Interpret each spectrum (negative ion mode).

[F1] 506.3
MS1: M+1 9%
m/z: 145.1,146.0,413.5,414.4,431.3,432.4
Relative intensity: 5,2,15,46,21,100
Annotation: Best ion formula, uncertain: C28H41O8-. What was isolated is the M+1 isotope of that ion. RT = 4687 s Collision energy 35.

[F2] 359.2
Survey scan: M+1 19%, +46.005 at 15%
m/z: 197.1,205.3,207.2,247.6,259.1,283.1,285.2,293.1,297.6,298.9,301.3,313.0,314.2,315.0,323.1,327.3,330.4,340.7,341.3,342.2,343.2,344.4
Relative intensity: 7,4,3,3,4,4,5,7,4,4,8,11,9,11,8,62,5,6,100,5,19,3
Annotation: Best ion formula, uncertain: C18H31O7-. This spectrum alone may not be enough to confirm it. RT = 3678 s Collision energy 35.

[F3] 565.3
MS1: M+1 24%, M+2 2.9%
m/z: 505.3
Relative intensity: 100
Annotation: Best ion formula, uncertain: C27H51NO9P-. What was isolated is the M+1 isotope of that ion. RT = 4900 s Collision energy 35.

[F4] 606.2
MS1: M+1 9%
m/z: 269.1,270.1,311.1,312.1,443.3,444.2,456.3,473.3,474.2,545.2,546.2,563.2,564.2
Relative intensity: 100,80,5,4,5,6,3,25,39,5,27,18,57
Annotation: Best ion formula, uncertain: C28H29O15-. What was isolated is the M+1 isotope of that ion. RT = 2952 s Collision energy 35.

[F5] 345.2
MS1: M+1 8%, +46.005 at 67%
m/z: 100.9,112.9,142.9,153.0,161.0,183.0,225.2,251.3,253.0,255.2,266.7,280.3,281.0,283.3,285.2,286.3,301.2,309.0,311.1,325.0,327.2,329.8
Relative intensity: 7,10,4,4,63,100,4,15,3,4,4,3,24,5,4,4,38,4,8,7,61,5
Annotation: Best ion formula, uncertain: C16H25O8-. This spectrum alone may not be enough to confirm it. RT = 4268 s Collision energy 35.

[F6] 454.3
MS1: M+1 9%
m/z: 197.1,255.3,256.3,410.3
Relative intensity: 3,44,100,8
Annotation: Best ion formula, uncertain: C21H43NO7P-. What was isolated is the M+2 isotope of that ion. RT = 4993 s Collision energy 35.

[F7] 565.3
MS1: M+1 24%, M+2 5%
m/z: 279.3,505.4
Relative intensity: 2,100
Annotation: Best ion formula, uncertain: C27H51NO9P-. What was isolated is the M+1 isotope of that ion. RT = 4812 s Collision energy 35.

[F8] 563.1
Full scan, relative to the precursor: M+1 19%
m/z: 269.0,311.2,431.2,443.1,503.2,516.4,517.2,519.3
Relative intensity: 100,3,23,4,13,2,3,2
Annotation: Ion formula C26H27O14-; adduct and structure open. This scan alone may not settle the call. RT = 4659 s Collision energy 35.

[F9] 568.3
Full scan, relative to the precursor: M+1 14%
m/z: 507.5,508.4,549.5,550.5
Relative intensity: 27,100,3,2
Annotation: Best ion formula, uncertain: C27H53NO9P-. What was isolated is the M+2 isotope of that ion. RT = 5364 s Collision energy 35.

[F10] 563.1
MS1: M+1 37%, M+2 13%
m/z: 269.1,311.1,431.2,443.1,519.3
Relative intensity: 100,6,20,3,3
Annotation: Best ion formula, uncertain: C26H27O14-. This spectrum alone may not be enough to confirm it. RT = 4946 s Collision energy 35.

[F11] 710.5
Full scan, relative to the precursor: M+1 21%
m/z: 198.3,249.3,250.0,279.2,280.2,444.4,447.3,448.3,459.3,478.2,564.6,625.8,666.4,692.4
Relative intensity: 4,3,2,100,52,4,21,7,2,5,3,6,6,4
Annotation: Best ion formula, uncertain: C40H70O8P-. What was isolated is the M+1 isotope of that ion. RT = 5034 s Collision energy 35.

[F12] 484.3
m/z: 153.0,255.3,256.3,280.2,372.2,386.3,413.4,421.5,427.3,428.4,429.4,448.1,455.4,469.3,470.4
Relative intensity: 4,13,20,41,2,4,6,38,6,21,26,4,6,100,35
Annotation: Best ion formula, uncertain: C22H44O9P-. What was isolated is the M+1 isotope of that ion. RT = 4809 s Collision energy 35.

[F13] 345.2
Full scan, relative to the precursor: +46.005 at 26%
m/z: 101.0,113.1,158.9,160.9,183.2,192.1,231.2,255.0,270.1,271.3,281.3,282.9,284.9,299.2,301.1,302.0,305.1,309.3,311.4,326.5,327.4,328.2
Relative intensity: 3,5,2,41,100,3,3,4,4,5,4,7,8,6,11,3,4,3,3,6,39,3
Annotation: Best ion formula, uncertain: C16H25O8-. This spectrum alone may not be enough to confirm it. RT = 4631 s Collision energy 35.

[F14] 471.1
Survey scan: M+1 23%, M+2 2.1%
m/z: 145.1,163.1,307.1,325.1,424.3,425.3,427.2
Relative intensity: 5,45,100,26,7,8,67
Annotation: Best ion formula, uncertain: C24H23O10-. This spectrum alone may not be enough to confirm it. RT = 3236 s Collision energy 35.

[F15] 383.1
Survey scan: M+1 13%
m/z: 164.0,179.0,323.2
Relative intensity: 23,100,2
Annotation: Best ion formula, uncertain: C18H23O9-. This spectrum alone may not be enough to confirm it. RT = 2690 s Collision energy 35.

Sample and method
Listed for the study as a whole: Petroselinum crispum, blank sample
Mass spectrometer: LTQ-FT (Thermo Fisher Scientific)
Sample metadata: organism: Petroselinum crispum; treatment: greenhouse grown, 15N labeled; cultivar: Paramount
Data set: LC-MS analysis of parsley
